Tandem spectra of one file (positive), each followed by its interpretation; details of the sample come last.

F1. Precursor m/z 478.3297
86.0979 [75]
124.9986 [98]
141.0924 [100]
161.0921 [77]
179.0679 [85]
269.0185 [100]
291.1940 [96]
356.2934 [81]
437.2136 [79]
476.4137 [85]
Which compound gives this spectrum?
Ion formula probably C24H49NO6P+. A better scan would help confirm this. tR 12.2 min.

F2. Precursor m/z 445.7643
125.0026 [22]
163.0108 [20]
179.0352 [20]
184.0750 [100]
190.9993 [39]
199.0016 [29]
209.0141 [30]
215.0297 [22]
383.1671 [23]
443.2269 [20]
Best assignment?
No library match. No confident formula. tR 12.0 min.

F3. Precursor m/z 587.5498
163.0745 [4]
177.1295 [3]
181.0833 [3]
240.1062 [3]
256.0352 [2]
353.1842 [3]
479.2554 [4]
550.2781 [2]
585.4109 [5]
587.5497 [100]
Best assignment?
Composition C36H72N2NaO2+; not identified further. This ion alone may not settle the call. tR 12.3 min.

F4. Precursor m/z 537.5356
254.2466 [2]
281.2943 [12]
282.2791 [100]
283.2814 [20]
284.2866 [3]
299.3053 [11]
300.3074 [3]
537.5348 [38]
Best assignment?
Ion formula probably C34H69N2O2+. A better scan would help confirm this. tR 12.4 min.

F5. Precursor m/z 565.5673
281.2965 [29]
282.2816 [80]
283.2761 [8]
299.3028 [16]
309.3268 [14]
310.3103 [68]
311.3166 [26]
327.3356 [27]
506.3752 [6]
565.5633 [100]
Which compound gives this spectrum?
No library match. No confident formula. tR 12.3 min.

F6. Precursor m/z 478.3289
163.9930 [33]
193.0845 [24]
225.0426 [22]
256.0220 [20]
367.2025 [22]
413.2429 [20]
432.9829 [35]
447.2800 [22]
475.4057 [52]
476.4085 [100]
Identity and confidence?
Ion formula probably C24H49NO6P+. A better scan would help confirm this. tR 11.9 min.

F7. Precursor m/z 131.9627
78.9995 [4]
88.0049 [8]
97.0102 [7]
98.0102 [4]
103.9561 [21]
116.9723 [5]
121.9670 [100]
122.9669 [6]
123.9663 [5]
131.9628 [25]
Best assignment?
Likely inorganic or metal-containing ion. (p = 0.80). tR 12.2 min.

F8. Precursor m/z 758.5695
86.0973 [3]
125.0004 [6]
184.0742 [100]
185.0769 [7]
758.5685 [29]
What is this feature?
Tentatively the lipid PC 34:2 (C42H80NO8P, [M+H]+). (p = 0.54). tR 12.2 min.
Fragment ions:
  758.5685 C42H81NO8P+ (precursor)
  184.0742 C5H15NO4P+
  125.0004 C2H6O4P+

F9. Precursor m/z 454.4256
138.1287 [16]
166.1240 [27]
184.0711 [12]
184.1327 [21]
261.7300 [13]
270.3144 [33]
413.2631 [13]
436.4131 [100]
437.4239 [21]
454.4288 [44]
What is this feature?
Ion formula probably C28H56NO3+. tR 12.0 min.

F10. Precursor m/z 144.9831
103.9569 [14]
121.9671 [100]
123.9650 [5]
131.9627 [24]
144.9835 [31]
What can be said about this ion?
Probably not a sample metabolite as such: chromium adduct ion, CrC2H7NO3+. A better scan would help confirm this. (p = 0.82). tR 11.9 min.

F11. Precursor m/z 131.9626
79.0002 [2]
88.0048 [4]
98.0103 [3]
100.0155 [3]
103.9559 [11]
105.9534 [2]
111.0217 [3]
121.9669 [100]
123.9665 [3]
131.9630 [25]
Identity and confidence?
Likely inorganic or metal-containing ion. (p = 0.80). tR 11.7 min.

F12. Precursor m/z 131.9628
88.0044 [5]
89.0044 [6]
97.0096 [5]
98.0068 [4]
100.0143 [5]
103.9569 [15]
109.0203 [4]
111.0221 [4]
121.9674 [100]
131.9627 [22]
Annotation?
Likely inorganic or metal-containing ion. (p = 0.80). tR 12.4 min.

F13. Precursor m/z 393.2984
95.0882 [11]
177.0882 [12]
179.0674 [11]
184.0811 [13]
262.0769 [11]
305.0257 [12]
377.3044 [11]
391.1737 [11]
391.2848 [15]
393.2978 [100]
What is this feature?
Ion formula probably C22H42NaO4+. A better scan would help confirm this. tR 11.6 min.

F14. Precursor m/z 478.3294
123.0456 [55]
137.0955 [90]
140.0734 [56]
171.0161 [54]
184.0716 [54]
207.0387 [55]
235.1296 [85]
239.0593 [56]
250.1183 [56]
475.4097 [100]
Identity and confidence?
Ion formula probably C24H49NO6P+. A better scan would help confirm this. tR 12.1 min.

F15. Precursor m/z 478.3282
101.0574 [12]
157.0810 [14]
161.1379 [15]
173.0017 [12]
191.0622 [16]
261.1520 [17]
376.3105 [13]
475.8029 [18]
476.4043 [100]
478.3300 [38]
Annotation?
Ion formula probably C24H49NO6P+. A better scan would help confirm this. tR 11.9 min.

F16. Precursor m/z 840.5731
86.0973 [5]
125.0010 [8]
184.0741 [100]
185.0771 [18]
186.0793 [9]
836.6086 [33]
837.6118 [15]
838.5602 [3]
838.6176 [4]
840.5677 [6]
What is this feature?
Ion formula probably C46H83NO10P+. (p = 0.81). tR 11.9 min.
Chance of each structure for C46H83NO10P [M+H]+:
  CCCCCC=CCC1OC1CCCCCCCC(=O)OC(COC(=O)CCCCCCCCCCc1oc(CCC)c(C)c1C)COP(=O)(O)OCC[N+](C)(C)C 4%
  CCCCCC=CCC1OC1CCCCCCCC(=O)OC(COC(=O)CCCCCCCCc1oc(CCCCC)c(C)c1C)COP(=O)(O)OCC[N+](C)(C)C 4%
  CCCCCC=CCC1OC1CCCCCCCC(=O)OCC(COP(=O)(O)OCC[N+](C)(C)C)OC(=O)CCCCCCCCCCc1oc(CCC)c(C)c1C 4%
  CCCCCC1OC1CC=CCCCCCCCC(=O)OCC(COP(=O)(O)OCC[N+](C)(C)C)OC(=O)CCCCCCCCCCc1oc(CCC)c(C)c1C 3%
  something else 85%
Fragment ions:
  184.0741 C5H15NO4P+
  125.0010 C2H6O4P+
  86.0973 C5H12N+

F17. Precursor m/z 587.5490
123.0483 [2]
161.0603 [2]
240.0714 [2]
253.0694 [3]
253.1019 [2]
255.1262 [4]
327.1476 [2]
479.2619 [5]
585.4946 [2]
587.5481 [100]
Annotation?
Composition C36H72N2NaO2+; not identified further. This ion alone may not settle the call. tR 12.3 min.

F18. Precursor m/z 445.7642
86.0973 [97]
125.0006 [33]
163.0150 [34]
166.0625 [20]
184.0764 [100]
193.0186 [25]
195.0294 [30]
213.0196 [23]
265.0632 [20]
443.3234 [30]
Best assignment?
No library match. No confident formula. tR 11.9 min.

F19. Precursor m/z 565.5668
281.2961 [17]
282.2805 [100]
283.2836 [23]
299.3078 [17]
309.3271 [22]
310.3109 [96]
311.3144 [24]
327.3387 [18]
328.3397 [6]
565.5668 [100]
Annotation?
[M+H]+ of C36H72N2O2; probably N-[2-(hexadecanoylamino)ethyl]octadecanamide, CCCCCCCCCCCCCCCCCC(=O)NCCNC(=O)CCCCCCCCCCCCCCC or a near isomer. Likely class: Fatty Acyls. (p = 0.73). tR 12.4 min.
Chance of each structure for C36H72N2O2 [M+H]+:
  N-[2-(hexadecanoylamino)ethyl]octadecanamide, CCCCCCCCCCCCCCCCCC(=O)NCCNC(=O)CCCCCCCCCCCCCCC 73%
  something else 27%
Fragment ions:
  565.5668 C36H73N2O2+ (precursor)
  327.3387 C20H43N2O+
  310.3109 C20H40NO+
  309.3271 C20H41N2+
  299.3078 C18H39N2O+
  282.2805 C18H36NO+
  281.2961 C18H37N2+

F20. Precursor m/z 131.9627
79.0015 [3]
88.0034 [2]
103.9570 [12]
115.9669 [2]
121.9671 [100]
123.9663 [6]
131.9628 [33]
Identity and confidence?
Likely inorganic or metal-containing ion. (p = 0.80). tR 11.7 min.

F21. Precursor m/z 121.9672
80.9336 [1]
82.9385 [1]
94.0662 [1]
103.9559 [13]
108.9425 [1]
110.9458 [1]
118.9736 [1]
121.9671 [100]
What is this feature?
Likely inorganic or metal-containing ion. (p = 0.65). tR 12.0 min.

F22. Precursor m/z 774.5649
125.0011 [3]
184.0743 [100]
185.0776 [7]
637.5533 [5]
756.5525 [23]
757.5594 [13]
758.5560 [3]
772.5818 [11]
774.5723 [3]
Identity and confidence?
Tentatively the lipid PC 34:2;O (C42H80NO9P, [M+H]+). A better scan would help confirm this. (p = 0.67). tR 11.7 min.
Fragment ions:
  774.5723 C42H81NO9P+ (precursor)
  637.5533 C36H78O6P+
  184.0743 C5H15NO4P+

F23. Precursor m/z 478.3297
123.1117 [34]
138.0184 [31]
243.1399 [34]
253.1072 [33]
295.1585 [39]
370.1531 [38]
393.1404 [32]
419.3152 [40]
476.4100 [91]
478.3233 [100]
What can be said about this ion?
Ion formula probably C24H49NO6P+. A better scan would help confirm this. tR 12.1 min.

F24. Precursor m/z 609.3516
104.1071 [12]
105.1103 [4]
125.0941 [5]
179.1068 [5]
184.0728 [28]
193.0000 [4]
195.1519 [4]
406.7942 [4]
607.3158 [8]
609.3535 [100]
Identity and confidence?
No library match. No confident formula. tR 12.1 min.

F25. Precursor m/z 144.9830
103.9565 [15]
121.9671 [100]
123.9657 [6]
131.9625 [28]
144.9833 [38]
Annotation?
Probably not a sample metabolite as such: chromium adduct ion, CrC2H7NO3+. A better scan would help confirm this. (p = 0.82). tR 11.9 min.

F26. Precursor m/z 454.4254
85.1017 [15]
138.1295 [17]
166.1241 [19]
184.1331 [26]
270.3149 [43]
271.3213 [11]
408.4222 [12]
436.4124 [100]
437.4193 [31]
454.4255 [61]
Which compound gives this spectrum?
Composition C28H56NO3+; not identified further. A better scan would help confirm this. tR 11.9 min.

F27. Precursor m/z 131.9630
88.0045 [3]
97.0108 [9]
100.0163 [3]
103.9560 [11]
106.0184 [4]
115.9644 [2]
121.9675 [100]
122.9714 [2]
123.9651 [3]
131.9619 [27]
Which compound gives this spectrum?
Likely inorganic or metal-containing ion. (p = 0.80). tR 12.2 min.

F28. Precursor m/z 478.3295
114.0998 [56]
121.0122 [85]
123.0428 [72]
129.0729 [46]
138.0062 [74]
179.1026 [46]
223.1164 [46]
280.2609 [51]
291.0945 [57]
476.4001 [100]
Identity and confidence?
Ion formula probably C24H49NO6P+. A better scan would help confirm this. tR 12.2 min.

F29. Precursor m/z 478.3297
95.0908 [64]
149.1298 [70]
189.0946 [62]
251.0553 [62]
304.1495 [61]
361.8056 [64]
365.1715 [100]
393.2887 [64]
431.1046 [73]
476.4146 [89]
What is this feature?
Ion formula probably C24H49NO6P+. A better scan would help confirm this. tR 12.2 min.

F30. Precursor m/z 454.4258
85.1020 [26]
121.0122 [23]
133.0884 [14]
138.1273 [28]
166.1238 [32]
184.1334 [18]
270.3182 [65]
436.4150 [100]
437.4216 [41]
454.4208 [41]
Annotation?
Ion formula probably C28H56NO3+. (p = 0.87). tR 11.9 min.
Chance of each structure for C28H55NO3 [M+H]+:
  10-(octadecylamino)-10-oxodecanoic acid, CCCCCCCCCCCCCCCCCCNC(=O)CCCCCCCCC(=O)O 19%
  something else 81%
Fragment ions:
  436.4150 C28H54NO2+ loss of H2O
  270.3182 C18H40N+
  184.1334 C10H18NO2+
  166.1238 C10H16NO+
  85.1020 C6H13+

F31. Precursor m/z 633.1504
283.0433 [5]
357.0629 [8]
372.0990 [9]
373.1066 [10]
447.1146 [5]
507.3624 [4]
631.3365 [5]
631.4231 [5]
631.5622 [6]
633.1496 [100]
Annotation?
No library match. No confident formula. tR 11.7 min.

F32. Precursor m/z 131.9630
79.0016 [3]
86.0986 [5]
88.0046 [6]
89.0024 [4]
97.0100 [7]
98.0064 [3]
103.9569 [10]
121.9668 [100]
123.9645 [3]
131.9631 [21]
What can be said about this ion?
Likely inorganic or metal-containing ion. (p = 0.80). tR 12.3 min.

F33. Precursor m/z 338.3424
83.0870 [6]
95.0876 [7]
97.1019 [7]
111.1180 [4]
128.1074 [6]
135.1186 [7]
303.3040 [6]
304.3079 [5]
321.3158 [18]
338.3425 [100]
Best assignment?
Probably FA 22:1 amide, C22H43NO, as [M+H]+. A better scan would help confirm this. (p = 0.72). tR 11.9 min.
Fragment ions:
  338.3425 C22H44NO+ (precursor)
  321.3158 C22H41O+ loss of NH3
  135.1186 C10H15+
  128.1074 C7H14NO+
  111.1180 C8H15+
  97.1019 C7H13+
  83.0870 C6H11+

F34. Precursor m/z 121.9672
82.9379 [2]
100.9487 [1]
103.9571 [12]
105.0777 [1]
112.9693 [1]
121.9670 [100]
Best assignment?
Likely inorganic or metal-containing ion. (p = 0.80). tR 12.0 min.

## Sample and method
Organism: Mus musculus
Instrument: maXis 4G
Preparation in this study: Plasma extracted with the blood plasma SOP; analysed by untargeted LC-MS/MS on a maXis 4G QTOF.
Group: germ-free mouse
Project: Nobel twin study blood plasma
MassIVE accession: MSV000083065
